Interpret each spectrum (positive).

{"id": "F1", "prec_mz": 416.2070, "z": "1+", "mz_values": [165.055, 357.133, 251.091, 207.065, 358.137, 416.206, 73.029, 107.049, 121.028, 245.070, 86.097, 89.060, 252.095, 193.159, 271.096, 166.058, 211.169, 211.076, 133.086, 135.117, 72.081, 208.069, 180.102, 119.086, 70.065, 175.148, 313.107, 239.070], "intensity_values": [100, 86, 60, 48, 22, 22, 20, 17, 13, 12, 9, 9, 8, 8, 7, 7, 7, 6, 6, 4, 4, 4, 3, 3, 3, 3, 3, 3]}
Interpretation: Ion formula probably C23H30NO6+. Estimated probability 0.55. RT 3.0 min.
Peaks:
  73.029 = C3H5O2+
  86.097 = C5H12N+
  107.049 = C7H7O+
  121.028 = C7H5O2+
  135.117 = C10H15+
  165.055 = C9H9O3+
  193.159 = C13H21O+
  207.065 = C11H11O4+
  211.076 = C14H11O2+
  211.169 = C13H23O2+
  251.091 = C13H15O5+ (loss of C10H15NO)
  271.096 = C16H15O4+ (loss of C7H15NO2)
  357.133 = C20H21O6+ (loss of C3H9N)
  416.206 = precursor

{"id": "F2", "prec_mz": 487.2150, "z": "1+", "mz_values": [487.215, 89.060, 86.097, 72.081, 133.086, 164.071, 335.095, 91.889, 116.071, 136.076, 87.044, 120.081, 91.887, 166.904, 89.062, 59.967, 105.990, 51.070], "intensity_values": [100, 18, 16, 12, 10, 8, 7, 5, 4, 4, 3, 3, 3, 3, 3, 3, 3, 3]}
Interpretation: Low-mass fragments fit 136.076 C8H10NO+, 133.086 C6H13O3+, 120.081 C8H10N+, 116.071 C5H10NO2+, 89.060 C4H9O2+, 87.044 C4H7O2+, 86.097 C5H12N+, 72.081 C4H10N+. Formula: undetermined. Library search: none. RT 2.9 min.

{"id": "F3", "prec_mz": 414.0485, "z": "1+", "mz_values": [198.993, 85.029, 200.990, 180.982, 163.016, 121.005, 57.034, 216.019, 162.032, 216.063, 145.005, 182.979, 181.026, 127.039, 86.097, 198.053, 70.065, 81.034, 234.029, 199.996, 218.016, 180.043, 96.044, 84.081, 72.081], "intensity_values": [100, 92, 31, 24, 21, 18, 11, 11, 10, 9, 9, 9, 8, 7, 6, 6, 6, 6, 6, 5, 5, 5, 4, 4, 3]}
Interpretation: Likely Sucralose, OCC1OC(OC2(CCl)OC(CCl)C(O)C2O)C(O)C(O)C1Cl or a close isomer (C12H19Cl3O8, [M+NH4]+). Likely class: Organooxygen compounds. Estimated probability 0.88. RT 2.4 min.
Peaks:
  57.034 = C3H5O+
  81.034 = C5H5O+
  85.029 = C4H5O2+
  121.005 = C4H6ClO2+
  127.039 = C6H7O3+
  145.005 = C6H6ClO2+
  162.032 = C6H9ClNO2+
  163.016 = C6H8ClO3+
  180.043 = C6H11ClNO3+
  180.982 = C6H7Cl2O2+
  181.026 = C6H10ClO4+
  198.053 = C6H13ClNO4+
  198.993 = C6H9Cl2O3+
  216.019 = C6H12Cl2NO3+ (loss of C6H11ClO5)
  216.063 = C6H15ClNO5+ (loss of C6H8Cl2O3)
  234.029 = C6H14Cl2NO4+ (loss of C6H9ClO4)
Ranked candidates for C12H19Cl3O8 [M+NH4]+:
  Sucralose, OCC1OC(OC2(CCl)OC(CCl)C(O)C2O)C(O)C(O)C1Cl: 46%
  OCC1OC(CCl)(OC2OC(CCl)C(Cl)C(O)C2O)C(O)C1O: 8%
  OC1C(CCl)OC(OC2(CCl)OC(CCl)C(O)C2O)C(O)C1O: 6%
  OCC1(OC2OC(CCl)C(Cl)C(O)C2O)OC(CCl)C(O)C1O: 5%
  none of these: 35%

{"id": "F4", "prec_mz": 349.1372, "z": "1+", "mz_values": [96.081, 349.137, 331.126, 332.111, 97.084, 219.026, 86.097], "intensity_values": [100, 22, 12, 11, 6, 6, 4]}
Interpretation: Ion formula probably C15H22N2NaO6+. Another ion of the same compound would help confirm this. Estimated probability 0.84. RT 2.2 min.
Peaks:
  96.081 = C6H10N+
  219.026 = C9H8NaO5+ (loss of C6H14N2O)
  331.126 = C15H20N2NaO5+ (loss of H2O)
  332.111 = C15H19NNaO6+ (loss of NH3)
  349.137 = precursor

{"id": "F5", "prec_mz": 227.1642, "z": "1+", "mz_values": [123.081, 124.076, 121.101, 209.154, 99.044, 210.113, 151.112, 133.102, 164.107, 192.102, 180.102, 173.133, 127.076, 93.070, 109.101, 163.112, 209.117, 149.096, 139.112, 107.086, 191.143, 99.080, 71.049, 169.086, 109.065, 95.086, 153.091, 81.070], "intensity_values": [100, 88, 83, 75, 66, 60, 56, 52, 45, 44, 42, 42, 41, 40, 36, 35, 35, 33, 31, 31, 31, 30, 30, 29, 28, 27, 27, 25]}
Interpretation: Precursor loses H2O to 209.154, 2 H2O to 191.143, 3 H2O to 173.133. Low-mass fragments fit 153.091 C9H13O2+, 151.112 C10H15O+, 139.112 C9H15O+, 127.076 C7H11O2+, 123.081 C8H11O+, 121.101 C9H13+, 109.101 C8H13+, 109.065 C7H9O+, 107.086 C8H11+, 99.080 C6H11O+, 99.044 C5H7O2+, 95.086 C7H11+, 93.070 C7H9+, 81.070 C6H9+, 71.049 C4H7O+. Formula: undetermined. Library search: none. RT 2.6 min.

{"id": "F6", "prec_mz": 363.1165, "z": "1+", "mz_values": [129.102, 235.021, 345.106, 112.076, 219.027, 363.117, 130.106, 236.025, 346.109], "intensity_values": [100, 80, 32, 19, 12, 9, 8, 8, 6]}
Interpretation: Ion formula probably C15H18F3N2O5+. Estimated probability 0.66. RT 3.0 min.
Peaks:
  112.076 = C6H10NO+
  129.102 = C6H13N2O+
  219.027 = C9H6F3O3+ (loss of C6H12N2O2)
  345.106 = C15H16F3N2O4+ (loss of H2O)
  363.117 = precursor

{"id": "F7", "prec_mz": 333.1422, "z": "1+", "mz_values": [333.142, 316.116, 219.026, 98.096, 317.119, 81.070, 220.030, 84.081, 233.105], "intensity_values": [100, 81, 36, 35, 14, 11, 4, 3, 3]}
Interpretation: [M+H]+ of C15H19F3N2O3; best candidate, uncertain: Flecainide meta-O-dealkylated, O=C(NCC1CCCCN1)c1cc(O)ccc1OCC(F)(F)F. Likely class: Benzene and substituted derivatives. Estimated probability 0.68. RT 2.6 min.
Peaks:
  81.070 = C6H9+
  98.096 = C6H12N+
  219.026 = C9H6F3O3+ (loss of C6H14N2)
  316.116 = C15H17F3NO3+ (loss of NH3)
  333.142 = precursor
Ranked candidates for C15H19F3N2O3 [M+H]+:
  Flecainide meta-O-dealkylated, O=C(NCC1CCCCN1)c1cc(O)ccc1OCC(F)(F)F: 68%
  none of these: 32%

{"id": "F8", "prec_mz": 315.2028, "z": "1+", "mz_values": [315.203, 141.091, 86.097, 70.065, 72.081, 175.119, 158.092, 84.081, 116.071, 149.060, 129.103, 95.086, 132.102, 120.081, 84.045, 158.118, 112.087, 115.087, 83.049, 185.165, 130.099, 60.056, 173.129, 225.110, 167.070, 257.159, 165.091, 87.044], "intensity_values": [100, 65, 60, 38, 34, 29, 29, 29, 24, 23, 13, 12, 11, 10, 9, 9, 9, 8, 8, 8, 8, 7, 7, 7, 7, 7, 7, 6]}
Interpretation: Ion formula probably C14H27N4O4+. The call may need more than this one scan. Estimated probability 0.58. RT 2.3 min.
Peaks:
  70.065 = C4H8N+
  72.081 = C4H10N+
  83.049 = C5H7O+
  84.045 = C4H6NO+
  84.081 = C5H10N+
  86.097 = C5H12N+
  87.044 = C4H7O2+
  95.086 = C7H11+
  112.087 = C5H10N3+
  115.087 = C5H11N2O+
  116.071 = C5H10NO2+ (loss of C9H17N3O2)
  120.081 = C8H10N+ (loss of C6H17N3O4)
  129.103 = C6H13N2O+ (loss of C8H14N2O3)
  132.102 = C6H14NO2+ (loss of C8H13N3O2)
  141.091 = C8H13O2+ (loss of C6H14N4O2)
  149.060 = C9H9O2+ (loss of C5H18N4O2)
  158.092 = C6H12N3O2+ (loss of C8H15NO2)
  158.118 = C8H16NO2+ (loss of C6H11N3O2)
  165.091 = C10H13O2+ (loss of C4H14N4O2)
  167.070 = C9H11O3+ (loss of C5H16N4O)
  173.129 = C8H17N2O2+ (loss of C6H10N2O2)
  175.119 = C6H15N4O2+ (loss of C8H12O2)
  185.165 = C10H21N2O+ (loss of C4H6N2O3)
  225.110 = C10H15N3O3+•
  315.203 = precursor
